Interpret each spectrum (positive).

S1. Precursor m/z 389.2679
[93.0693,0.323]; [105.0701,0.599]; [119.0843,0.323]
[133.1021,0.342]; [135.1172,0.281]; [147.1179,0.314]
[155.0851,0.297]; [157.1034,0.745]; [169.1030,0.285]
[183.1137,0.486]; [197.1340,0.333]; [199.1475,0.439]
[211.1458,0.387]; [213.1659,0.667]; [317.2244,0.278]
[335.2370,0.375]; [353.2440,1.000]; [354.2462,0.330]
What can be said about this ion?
Ion formula C24H37O4+; adduct and structure open. RT 269 s.

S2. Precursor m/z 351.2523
[91.0566,0.301]; [95.0850,0.391] <C7H11+>; [105.0693,0.788] <C8H9+>
[121.1016,0.309] <C9H13+>; [131.0865,0.290] <C10H11+>; [133.1023,0.384] <C10H13+>
[145.0985,0.285]; [147.1163,1.000] <C11H15+>; [157.0997,0.455]
[159.1186,0.693]; [171.1165,0.307] <C13H15+>; [173.1344,0.305]
[183.1175,0.434] <C14H15+>; [185.1304,0.350]; [253.1946,0.320] <C19H25+ loss of C2H10O4>
[279.2120,0.470] <C21H27+ loss of H8O4>; [297.2228,0.444] <C21H29O+ loss of 3 H2O>; [315.2301,0.328] <C21H31O2+ loss of 2 H2O>
Which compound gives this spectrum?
Ion C21H35O4+, likely [M+H]+ of C21H34O4; structure open. RT 272 s.
Possible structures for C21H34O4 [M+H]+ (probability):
  3alpha,20alpha,21-Trihydroxy-5beta-pregnane-11-one, CC12CC(=O)C3C(CCC4CC(O)CCC43C)C1CCC2C(O)CO: 0.20
  Pregnanetriolone, CC(O)C1(O)CCC2C3CCC4CC(O)CCC4(C)C3C(=O)CC21C: 0.07
  CC(O)C1C(O)CC2C3CCC4CC(O)CCC4(C)C3C(=O)CC21C: 0.05
  other: 0.68

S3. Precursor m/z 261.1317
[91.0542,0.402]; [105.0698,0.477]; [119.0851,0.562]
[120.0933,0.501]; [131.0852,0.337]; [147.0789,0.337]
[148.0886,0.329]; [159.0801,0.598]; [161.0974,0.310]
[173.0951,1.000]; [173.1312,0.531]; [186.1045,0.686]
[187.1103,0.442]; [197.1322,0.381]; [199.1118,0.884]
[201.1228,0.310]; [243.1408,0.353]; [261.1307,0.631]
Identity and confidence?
Small ions: 131.0852 C10H11+, 105.0698 C8H9+, 91.0542 C7H7+. Possible markers: 91.0542 (benzyl or tropylium). Tentative formulas, best first: C16H21OS+ (score 0.45, explains 83%). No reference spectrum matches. RT 290 s.

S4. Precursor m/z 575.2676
[91.0542,0.286] <C7H7+>; [98.0629,0.098]; [134.0960,0.343] <C9H12N+>
[160.0434,0.170] <C6H10NO2S+>; [176.0678,0.130] <C5H10N3O4+>; [209.0873,0.089]
[220.0421,0.194] <C11H10NO2S+>; [221.0499,0.139] <C9H9N4OS+>; [241.1694,0.201] <C16H21N2+>
[267.1494,0.117]; [309.1599,1.000]; [310.1683,0.088]
[416.2312,0.114] <C26H30N3O2+>; [431.2718,0.106] <C28H35N2O2+>; [465.2583,0.119] <C28H37N2O2S+>
[490.9909,0.114]; [535.2644,0.088] <C31H39N2O4S+ loss of CN2>; [575.2683,0.107] <C32H39N4O4S+ precursor>
What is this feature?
[M+H]+ of C32H38N4O4S; a weak lead is CC1(C)SC(C(NC(=O)Cc2ccccc2)C(=O)N(CCNCc2ccccc2)Cc2ccccc2)NC1C(=O)O or something close to it. RT 294 s.
Possible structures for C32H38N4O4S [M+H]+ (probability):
  CC1(C)SC(C(NC(=O)Cc2ccccc2)C(=O)N(CCNCc2ccccc2)Cc2ccccc2)NC1C(=O)O: 0.40
  CC1(C)SC(C(NC(=O)Cc2ccccc2)C(=O)NCc2ccccc2)NC1C(=O)NC(CO)Cc1ccccc1: 0.18
  other: 0.42

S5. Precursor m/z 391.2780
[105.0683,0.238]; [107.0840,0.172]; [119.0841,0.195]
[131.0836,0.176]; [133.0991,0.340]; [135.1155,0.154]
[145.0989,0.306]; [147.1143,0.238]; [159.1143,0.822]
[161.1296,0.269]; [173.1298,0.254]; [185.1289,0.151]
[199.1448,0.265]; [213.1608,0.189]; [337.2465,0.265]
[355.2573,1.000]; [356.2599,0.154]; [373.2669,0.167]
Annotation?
Neutral losses: H2O to 373.2669, 2 H2O to 355.2573, 3 H2O to 337.2465. Formula: undetermined. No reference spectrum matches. RT 312 s.

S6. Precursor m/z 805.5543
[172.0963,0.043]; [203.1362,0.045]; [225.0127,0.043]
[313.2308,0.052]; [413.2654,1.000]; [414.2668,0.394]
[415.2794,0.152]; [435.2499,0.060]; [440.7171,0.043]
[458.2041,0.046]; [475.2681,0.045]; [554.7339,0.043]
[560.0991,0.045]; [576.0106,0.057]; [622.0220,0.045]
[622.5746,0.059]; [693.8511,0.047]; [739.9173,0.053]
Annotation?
Ion formula probably C48H76NaO8+. The selected precursor is its M+2 isotope peak. RT 378 s.

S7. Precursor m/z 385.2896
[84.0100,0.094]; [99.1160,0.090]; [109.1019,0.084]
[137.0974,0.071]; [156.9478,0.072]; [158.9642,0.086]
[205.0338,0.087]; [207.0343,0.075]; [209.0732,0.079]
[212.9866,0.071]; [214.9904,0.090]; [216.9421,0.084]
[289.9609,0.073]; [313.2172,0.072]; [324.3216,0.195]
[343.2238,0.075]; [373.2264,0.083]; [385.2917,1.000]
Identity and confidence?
Small ions: 137.0974 C9H13O+, 109.1019 C8H13+, 99.1160 C7H15+. Formula: undetermined. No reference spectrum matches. RT 456 s.

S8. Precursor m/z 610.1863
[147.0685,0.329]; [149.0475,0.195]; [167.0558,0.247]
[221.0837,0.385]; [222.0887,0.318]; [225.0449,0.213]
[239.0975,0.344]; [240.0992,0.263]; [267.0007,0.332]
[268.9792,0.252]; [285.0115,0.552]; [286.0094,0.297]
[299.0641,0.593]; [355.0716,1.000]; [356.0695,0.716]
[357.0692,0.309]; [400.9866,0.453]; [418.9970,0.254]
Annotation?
Reads as siloxane background ion. RT 651 s.

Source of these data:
The study covers: Homo sapiens, Rattus norvegicus
Mass spectrometer: maXis
Preparation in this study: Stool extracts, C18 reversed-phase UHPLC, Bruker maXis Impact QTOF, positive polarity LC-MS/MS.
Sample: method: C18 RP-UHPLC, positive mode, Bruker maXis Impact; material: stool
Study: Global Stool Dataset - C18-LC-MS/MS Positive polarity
